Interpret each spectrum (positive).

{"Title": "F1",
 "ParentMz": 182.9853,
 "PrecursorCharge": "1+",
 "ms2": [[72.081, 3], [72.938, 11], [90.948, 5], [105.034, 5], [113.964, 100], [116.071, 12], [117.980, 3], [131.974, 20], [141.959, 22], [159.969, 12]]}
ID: Reads as inorganic or metal-containing ion. (p = 0.80). tR 276 s.

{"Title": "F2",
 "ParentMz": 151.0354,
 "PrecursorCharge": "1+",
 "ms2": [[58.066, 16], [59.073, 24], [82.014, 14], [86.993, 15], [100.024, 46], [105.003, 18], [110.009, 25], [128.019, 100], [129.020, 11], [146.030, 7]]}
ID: Probably not a sample metabolite as such: magnesium adduct ion, MgC5H7N2O2+. This scan alone may not settle the call. (p = 0.77). tR 278 s.

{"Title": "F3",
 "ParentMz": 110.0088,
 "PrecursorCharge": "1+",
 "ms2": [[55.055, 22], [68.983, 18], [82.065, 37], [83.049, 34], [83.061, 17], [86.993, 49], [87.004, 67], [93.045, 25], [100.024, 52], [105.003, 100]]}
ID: Probably not a sample metabolite as such: magnesium adduct ion, MgC3H4NO2+. (p = 0.96). tR 284 s.

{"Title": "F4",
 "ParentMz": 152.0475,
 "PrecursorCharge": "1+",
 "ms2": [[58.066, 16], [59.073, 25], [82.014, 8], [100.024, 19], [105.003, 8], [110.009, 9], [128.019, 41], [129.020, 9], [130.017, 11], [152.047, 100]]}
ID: Ion formula probably C6H11KNO+. Another ion of the same compound would help confirm this. tR 289 s.

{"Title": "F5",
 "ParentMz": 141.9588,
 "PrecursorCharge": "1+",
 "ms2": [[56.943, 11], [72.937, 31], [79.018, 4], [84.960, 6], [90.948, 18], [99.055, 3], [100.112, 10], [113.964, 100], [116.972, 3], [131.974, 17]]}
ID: Reads as inorganic or metal-containing ion. (p = 0.80). tR 292 s.

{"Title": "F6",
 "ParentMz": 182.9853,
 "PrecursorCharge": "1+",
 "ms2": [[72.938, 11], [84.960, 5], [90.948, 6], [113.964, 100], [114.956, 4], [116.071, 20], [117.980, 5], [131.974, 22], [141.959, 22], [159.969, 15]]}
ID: Reads as inorganic or metal-containing ion. (p = 0.80). tR 299 s.

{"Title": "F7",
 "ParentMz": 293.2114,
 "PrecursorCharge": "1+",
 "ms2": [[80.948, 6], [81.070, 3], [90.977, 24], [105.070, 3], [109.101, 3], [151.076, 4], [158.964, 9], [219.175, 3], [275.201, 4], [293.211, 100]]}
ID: Ion formula probably C18H29O3+. tR 304 s.

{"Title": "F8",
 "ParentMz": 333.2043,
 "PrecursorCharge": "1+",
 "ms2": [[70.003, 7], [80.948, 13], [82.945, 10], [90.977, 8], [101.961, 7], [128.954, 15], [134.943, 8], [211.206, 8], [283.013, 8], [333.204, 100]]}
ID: The ion is C18H30NaO4+. Another ion of the same compound would help confirm this. tR 306 s.

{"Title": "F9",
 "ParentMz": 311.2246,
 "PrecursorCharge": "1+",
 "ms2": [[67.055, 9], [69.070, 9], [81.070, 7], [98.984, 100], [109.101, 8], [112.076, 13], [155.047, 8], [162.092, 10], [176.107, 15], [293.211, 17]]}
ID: By mass alone: 109.101 C8H13+, 81.070 C6H9+, 69.070 C5H9+, 67.055 C5H7+. tR 307 s.

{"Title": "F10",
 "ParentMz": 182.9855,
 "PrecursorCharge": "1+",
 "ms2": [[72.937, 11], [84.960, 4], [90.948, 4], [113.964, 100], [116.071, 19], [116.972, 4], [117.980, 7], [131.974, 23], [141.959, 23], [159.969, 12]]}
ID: Reads as inorganic or metal-containing ion. (p = 0.80). tR 309 s.

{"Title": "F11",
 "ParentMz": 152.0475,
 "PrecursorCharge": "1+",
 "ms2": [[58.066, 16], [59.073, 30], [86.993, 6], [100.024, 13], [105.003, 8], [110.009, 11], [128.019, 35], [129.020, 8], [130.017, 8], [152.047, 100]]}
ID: The ion is C6H11KNO+. Another ion of the same compound would help confirm this. tR 316 s.

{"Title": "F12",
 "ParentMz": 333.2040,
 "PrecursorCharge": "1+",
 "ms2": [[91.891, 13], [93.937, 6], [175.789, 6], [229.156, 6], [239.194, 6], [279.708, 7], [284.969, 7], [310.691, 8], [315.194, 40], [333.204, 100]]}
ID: The ion is C18H30NaO4+. Another ion of the same compound would help confirm this. tR 317 s.

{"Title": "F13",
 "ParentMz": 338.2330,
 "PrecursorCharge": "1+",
 "ms2": [[57.070, 5, "C4H9+"], [149.133, 3], [191.107, 6, "C12H15O2+"], [219.102, 4], [237.112, 10, "C13H17O4+"], [251.128, 4], [275.164, 3], [277.217, 13, "C18H29O2+ (CH3NO2 lost)"], [293.175, 100, "C17H25O4+ (C2H7N lost)"], [294.179, 18]]}
ID: Ion formula probably C19H32NO4+. This scan alone may not settle the call. (p = 0.77). tR 325 s.

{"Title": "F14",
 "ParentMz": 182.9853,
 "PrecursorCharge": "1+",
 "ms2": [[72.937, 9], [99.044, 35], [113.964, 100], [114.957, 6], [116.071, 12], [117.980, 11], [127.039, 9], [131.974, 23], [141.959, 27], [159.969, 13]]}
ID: Reads as inorganic or metal-containing ion. (p = 0.80). tR 332 s.

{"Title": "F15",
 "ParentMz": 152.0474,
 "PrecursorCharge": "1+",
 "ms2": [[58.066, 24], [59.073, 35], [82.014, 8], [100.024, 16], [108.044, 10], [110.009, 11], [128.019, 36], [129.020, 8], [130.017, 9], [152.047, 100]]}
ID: The ion is C6H11KNO+. Another ion of the same compound would help confirm this. tR 339 s.

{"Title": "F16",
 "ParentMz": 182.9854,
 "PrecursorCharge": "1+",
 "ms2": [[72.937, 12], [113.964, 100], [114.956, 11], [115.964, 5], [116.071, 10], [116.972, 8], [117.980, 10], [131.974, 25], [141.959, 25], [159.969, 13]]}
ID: Reads as inorganic or metal-containing ion. (p = 0.80). tR 343 s.

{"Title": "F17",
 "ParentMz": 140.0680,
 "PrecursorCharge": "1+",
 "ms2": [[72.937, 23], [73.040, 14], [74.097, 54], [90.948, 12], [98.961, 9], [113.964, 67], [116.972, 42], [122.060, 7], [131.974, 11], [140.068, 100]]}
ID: By mass alone: 73.040 C2H5N2O+. tR 346 s.

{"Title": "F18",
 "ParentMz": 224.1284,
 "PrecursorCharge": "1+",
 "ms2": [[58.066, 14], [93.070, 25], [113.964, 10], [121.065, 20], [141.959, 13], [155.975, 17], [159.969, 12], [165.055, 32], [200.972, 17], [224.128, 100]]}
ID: Ion formula probably C12H18NO3+. tR 346 s.

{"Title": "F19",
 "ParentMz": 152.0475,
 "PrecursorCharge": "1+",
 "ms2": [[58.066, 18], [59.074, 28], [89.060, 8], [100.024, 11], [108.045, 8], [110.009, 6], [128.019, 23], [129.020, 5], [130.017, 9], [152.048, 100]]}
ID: The ion is C6H11KNO+. Another ion of the same compound would help confirm this. tR 349 s.

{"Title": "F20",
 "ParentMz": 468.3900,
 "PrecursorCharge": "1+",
 "ms2": [[71.086, 7, "C5H11+"], [89.060, 100], [120.108, 6], [133.086, 65], [135.056, 7], [171.818, 7], [177.112, 18], [271.239, 7], [283.176, 76, "C12H27O7+"], [451.363, 7, "C24H51O7+ (NH3 lost)"]]}
ID: Likely formula C24H50O7 ([M+NH4]+, ion C24H54NO7+). (p = 0.88). tR 353 s.
Possible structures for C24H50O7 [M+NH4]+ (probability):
- Hexaethylene glycol monododecyl ether, CCCCCCCCCCCCOCCOCCOCCOCCOCCOCCO (0.15)
- CCCCCCCCCCC(C)OCCOCCOCCOCCOCCOCCO (in silico) (0.05)
- CCCCCCCC(CCCC)OCCOCCOCCOCCOCCOCCO (0.04)
- none of these (0.76)

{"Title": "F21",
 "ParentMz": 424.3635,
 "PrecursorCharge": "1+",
 "ms2": [[57.070, 10, "C4H9+"], [71.086, 10, "C5H11+"], [85.101, 9, "C6H13+"], [89.060, 100], [91.890, 6], [133.086, 83], [151.097, 7, "C6H15O4+"], [177.112, 6], [239.149, 60, "C10H23O6+"], [240.153, 10]]}
ID: [M+NH4]+ of C22H46O6; probably Laureth-5, CCCCCCCCCCCCOCCOCCOCCOCCOCCO or a near isomer. Likely class: Organooxygen compounds. (p = 0.76). tR 354 s.
Possible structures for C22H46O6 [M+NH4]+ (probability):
- Laureth-5, CCCCCCCCCCCCOCCOCCOCCOCCOCCO (0.48)
- CCCCCCCCCCC(C)OCCOCCOCCOCCOCCO (0.17)
- CCCCCCCCCC(CC)OCCOCCOCCOCCOCCO (0.09)
- CCCCCCCC(CCCC)OCCOCCOCCOCCOCCO (0.04)
- none of these (0.22)

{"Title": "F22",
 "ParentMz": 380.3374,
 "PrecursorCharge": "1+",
 "ms2": [[57.070, 13, "C4H9+"], [71.086, 13, "C5H11+"], [85.101, 8, "C6H13+"], [89.060, 100], [129.048, 8], [133.086, 53], [151.097, 8, "C6H15O4+"], [195.123, 60, "C8H19O5+"], [221.166, 6], [274.996, 6]]}
ID: [M+NH4]+ of C20H42O5; probably 3,6,9,12-Tetraoxatetracosan-1-ol, CCCCCCCCCCCCOCCOCCOCCOCCO or a near isomer. (p = 0.79). tR 356 s.
Possible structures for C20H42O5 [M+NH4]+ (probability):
- 3,6,9,12-Tetraoxatetracosan-1-ol, CCCCCCCCCCCCOCCOCCOCCOCCO (0.79)
- 2-[2-[2-[2-(5-methylundecoxy)ethoxy]ethoxy]ethoxy]ethanol, CCCCCCC(C)CCCCOCCOCCOCCOCCO (0.05)
- none of these (0.16)

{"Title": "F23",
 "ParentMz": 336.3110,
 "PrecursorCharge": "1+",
 "ms2": [[57.070, 15, "C4H9+"], [69.070, 8, "C5H9+"], [71.086, 12, "C5H11+"], [85.101, 12, "C6H13+"], [89.060, 100], [101.060, 7, "C5H9O2+"], [133.086, 17], [151.097, 89, "C6H15O4+"], [152.100, 9], [319.285, 8, "C18H39O4+ (NH3 lost)"]]}
ID: [M+NH4]+ of C18H38O4; probably Triethylene Glycol Monododecyl Ether, CCCCCCCCCCCCOCCOCCOCCO or a near isomer. Likely class: Organooxygen compounds. (p = 0.78). tR 357 s.
Possible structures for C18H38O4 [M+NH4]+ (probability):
- Triethylene Glycol Monododecyl Ether, CCCCCCCCCCCCOCCOCCOCCO (0.78)
- 2-[2-[2-(10-methylundecoxy)ethoxy]ethoxy]ethanol, CC(C)CCCCCCCCCOCCOCCOCCO (0.03)
- none of these (0.19)

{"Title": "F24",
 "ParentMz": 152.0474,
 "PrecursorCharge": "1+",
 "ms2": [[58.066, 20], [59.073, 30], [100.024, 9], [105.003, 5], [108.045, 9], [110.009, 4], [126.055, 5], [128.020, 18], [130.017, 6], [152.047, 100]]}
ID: The ion is C6H11KNO+. Another ion of the same compound would help confirm this. tR 361 s.

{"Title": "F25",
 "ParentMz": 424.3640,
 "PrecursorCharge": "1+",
 "ms2": [[89.060, 100], [91.892, 21], [133.086, 61], [134.089, 8], [166.121, 8], [177.112, 10], [195.123, 14, "C8H19O5+"], [229.163, 8], [239.149, 61, "C10H23O6+"], [240.152, 11]]}
ID: [M+NH4]+ of C22H46O6; probably Laureth-5, CCCCCCCCCCCCOCCOCCOCCOCCOCCO or a near isomer. Likely class: Organooxygen compounds. (p = 0.76). tR 365 s.
Possible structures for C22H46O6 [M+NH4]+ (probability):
- Laureth-5, CCCCCCCCCCCCOCCOCCOCCOCCOCCO (0.47)
- CCCCCCCCCCC(C)OCCOCCOCCOCCOCCO (0.17)
- CCCCCCCCCC(CC)OCCOCCOCCOCCOCCO (0.09)
- CCCCCCCC(CCCC)OCCOCCOCCOCCOCCO (0.04)
- none of these (0.23)

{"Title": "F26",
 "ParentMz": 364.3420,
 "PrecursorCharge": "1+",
 "ms2": [[55.999, 18], [57.070, 30, "C4H9+"], [89.060, 100], [91.890, 36], [91.893, 31], [103.039, 51, "C4H7O3+"], [107.070, 21, "C4H11O3+"], [151.097, 75, "C6H15O4+"], [162.896, 18], [198.787, 19]]}
ID: Tentatively 2-[2-(2-tetradecoxyethoxy)ethoxy]ethanol, CCCCCCCCCCCCCCOCCOCCOCCO or a related isomer (C20H42O4, [M+NH4]+). This scan alone may not settle the call. (p = 0.58). tR 368 s.
Possible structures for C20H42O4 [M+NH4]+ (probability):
- 2-[2-(2-tetradecoxyethoxy)ethoxy]ethanol, CCCCCCCCCCCCCCOCCOCCOCCO (0.58)
- none of these (0.42)

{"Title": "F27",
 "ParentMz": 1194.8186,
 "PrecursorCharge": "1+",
 "ms2": [[83.049, 9, "C5H7O+"], [91.891, 4], [107.049, 16, "C7H7O+ hydroxybenzyl"], [149.060, 9, "C9H9O2+"], [163.112, 32, "C11H15O+"], [203.144, 3], [205.123, 11, "C13H17O2+"], [219.175, 100, "C15H23O+ from *Cc1cc(C(C)(C)C)c(O)c(C(C)(C)C)c1"], [220.178, 10], [259.170, 4]]}
ID: [M+NH4]+ of C73H108O12, probably Antioxidant 1010, CC(C)(C)c1cc(CCC(=O)OCC(COC(=O)CCc2cc(C(C)(C)C)c(O)c(C(C)(C)C)c2)(COC(=O)CCc2cc(C(C)(C)C)c(O)c(C(C)(C)C)c2)COC(=O)CCc2cc(C(C)(C)C)c(O)c(C(C)(C)C)c2)cc(C(C)(C)C)c1O. (p = 0.71). tR 374 s.
Possible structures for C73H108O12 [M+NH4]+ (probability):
- Antioxidant 1010, CC(C)(C)c1cc(CCC(=O)OCC(COC(=O)CCc2cc(C(C)(C)C)c(O)c(C(C)(C)C)c2)(COC(=O)CCc2cc(C(C)(C)C)c(O)c(C(C)(C)C)c2)COC(=O)CCc2cc(C(C)(C)C)c(O)c(C(C)(C)C)c2)cc(C(C)(C)C)c1O (0.71)
- none of these (0.29)

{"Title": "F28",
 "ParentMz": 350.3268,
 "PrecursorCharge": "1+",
 "ms2": [[57.070, 17, "C4H9+"], [59.050, 10, "C3H7O+"], [71.086, 16, "C5H11+"], [85.101, 16, "C6H13+"], [89.060, 79], [91.892, 7], [95.086, 8, "C7H11+"], [109.101, 8, "C8H13+"], [133.086, 16], [151.097, 100, "C6H15O4+"]]}
ID: Tentatively 2-[2-(2-tridecoxyethoxy)ethoxy]ethanol, CCCCCCCCCCCCCOCCOCCOCCO or a related isomer (C19H40O4, [M+NH4]+). Likely class: Organooxygen compounds. (p = 0.56). tR 375 s.
Possible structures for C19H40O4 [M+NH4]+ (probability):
- 2-[2-(2-tridecoxyethoxy)ethoxy]ethanol, CCCCCCCCCCCCCOCCOCCOCCO (0.56)
- 2-[2-[2-(11-methyldodecoxy)ethoxy]ethoxy]ethanol, CC(C)CCCCCCCCCCOCCOCCOCCO (0.07)
- none of these (0.37)

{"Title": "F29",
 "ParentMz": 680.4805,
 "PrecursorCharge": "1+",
 "ms2": [[57.070, 65, "C4H9+"], [91.892, 18], [327.079, 19, "C18H16O4P+"], [383.141, 42, "C22H24O4P+"], [439.203, 53, "C26H32O4P+"], [495.267, 100, "C30H40O4P+"], [496.268, 30], [551.327, 21, "C34H48O4P+"], [552.332, 14], [607.392, 19, "C38H56O4P+ (C4H11N lost)"]]}
ID: Likely formula C42H63O4P ([M+NH4]+, ion C42H67NO4P+). (p = 0.93). tR 381 s.
Possible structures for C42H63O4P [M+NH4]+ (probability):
- Tris(2,4-di-tert-butylphenyl)phosphate, CC(C)(C)c1ccc(OP(=O)(Oc2ccc(C(C)(C)C)cc2C(C)(C)C)Oc2ccc(C(C)(C)C)cc2C(C)(C)C)c(C(C)(C)C)c1 (0.30)
- tris(3,5-ditert-butylphenyl) phosphate, CC(C)(C)c1cc(OP(=O)(Oc2cc(C(C)(C)C)cc(C(C)(C)C)c2)Oc2cc(C(C)(C)C)cc(C(C)(C)C)c2)cc(C(C)(C)C)c1 (0.06)
- none of these (0.64)

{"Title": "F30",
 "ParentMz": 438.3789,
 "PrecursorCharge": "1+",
 "ms2": [[57.070, 6, "C4H9+"], [89.060, 96], [109.101, 9, "C8H13+"], [133.086, 89], [151.096, 7, "C6H15O4+"], [177.112, 11], [195.123, 10, "C8H19O5+"], [239.149, 100, "C10H23O6+"], [240.153, 16], [414.812, 6]]}
ID: Likely formula C23H48O6 ([M+NH4]+, ion C23H52NO6+). Likely class: Organooxygen compounds. (p = 0.89). tR 384 s.
Possible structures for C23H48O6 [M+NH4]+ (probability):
- 2-[2-[2-[2-(2-tridecoxyethoxy)ethoxy]ethoxy]ethoxy]ethanol, CCCCCCCCCCCCCOCCOCCOCCOCCOCCO (0.13)
- CCCCCCCCCCCC(C)OCCOCCOCCOCCOCCO (in silico) (0.08)
- CCCCCCCC(CCCCC)OCCOCCOCCOCCOCCO (0.03)
- none of these (0.76)

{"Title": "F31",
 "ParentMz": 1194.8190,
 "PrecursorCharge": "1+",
 "ms2": [[83.049, 6, "C5H7O+"], [107.049, 14, "C7H7O+ hydroxybenzyl"], [149.060, 10, "C9H9O2+"], [163.112, 25, "C11H15O+"], [164.115, 4], [205.122, 12, "C13H17O2+"], [219.175, 100, "C15H23O+ from *Cc1cc(C(C)(C)C)c(O)c(C(C)(C)C)c1"], [220.178, 13], [259.170, 7, "C17H23O2+"], [563.227, 4]]}
ID: [M+NH4]+ of C73H108O12, probably Antioxidant 1010, CC(C)(C)c1cc(CCC(=O)OCC(COC(=O)CCc2cc(C(C)(C)C)c(O)c(C(C)(C)C)c2)(COC(=O)CCc2cc(C(C)(C)C)c(O)c(C(C)(C)C)c2)COC(=O)CCc2cc(C(C)(C)C)c(O)c(C(C)(C)C)c2)cc(C(C)(C)C)c1O. (p = 0.72). tR 385 s.
Possible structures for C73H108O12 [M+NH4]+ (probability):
- Antioxidant 1010, CC(C)(C)c1cc(CCC(=O)OCC(COC(=O)CCc2cc(C(C)(C)C)c(O)c(C(C)(C)C)c2)(COC(=O)CCc2cc(C(C)(C)C)c(O)c(C(C)(C)C)c2)COC(=O)CCc2cc(C(C)(C)C)c(O)c(C(C)(C)C)c2)cc(C(C)(C)C)c1O (0.72)
- none of these (0.28)

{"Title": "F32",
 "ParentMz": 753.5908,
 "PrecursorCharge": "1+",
 "ms2": [[67.055, 25, "C5H7+"], [79.055, 14, "C6H7+"], [81.070, 28, "C6H9+"], [86.097, 100, "C5H12N+"], [91.892, 16], [93.070, 30, "C7H9+"], [95.086, 18, "C7H11+"], [121.101, 14, "C9H13+"], [146.982, 91, "C2H5NaO4P+"], [184.073, 13]]}
ID: A weak lead: SM 36:1;O2, C41H83N2O6P, [M+Na]+. (p = 0.52). tR 390 s.

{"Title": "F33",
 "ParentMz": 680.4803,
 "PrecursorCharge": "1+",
 "ms2": [[57.070, 70, "C4H9+"], [91.892, 12], [327.078, 22, "C18H16O4P+"], [383.142, 50, "C22H24O4P+"], [439.204, 66, "C26H32O4P+"], [440.207, 16], [495.266, 100, "C30H40O4P+"], [496.271, 33], [551.330, 31, "C34H48O4P+"], [607.391, 12, "C38H56O4P+ (C4H11N lost)"]]}
ID: Likely formula C42H63O4P ([M+NH4]+, ion C42H67NO4P+). (p = 0.95). tR 392 s.
Possible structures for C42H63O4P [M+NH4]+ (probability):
- Tris(2,4-di-tert-butylphenyl)phosphate, CC(C)(C)c1ccc(OP(=O)(Oc2ccc(C(C)(C)C)cc2C(C)(C)C)Oc2ccc(C(C)(C)C)cc2C(C)(C)C)c(C(C)(C)C)c1 (0.30)
- tris(3,5-ditert-butylphenyl) phosphate, CC(C)(C)c1cc(OP(=O)(Oc2cc(C(C)(C)C)cc(C(C)(C)C)c2)Oc2cc(C(C)(C)C)cc(C(C)(C)C)c2)cc(C(C)(C)C)c1 (0.06)
- none of these (0.64)

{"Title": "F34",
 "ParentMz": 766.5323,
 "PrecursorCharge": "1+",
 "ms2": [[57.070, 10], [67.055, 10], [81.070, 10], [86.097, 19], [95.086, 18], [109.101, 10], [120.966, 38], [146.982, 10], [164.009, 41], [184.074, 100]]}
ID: By mass alone: 109.101 C8H13+, 95.086 C7H11+, 86.097 C5H12N+, 81.070 C6H9+, 67.055 C5H7+, 57.070 C4H9+. tR 394 s.

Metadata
Sample origin: Homo sapiens
Instrument: Q Exactive
Study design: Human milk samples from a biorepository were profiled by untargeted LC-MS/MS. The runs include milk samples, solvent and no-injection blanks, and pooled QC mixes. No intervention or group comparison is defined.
Material: human milk
Repository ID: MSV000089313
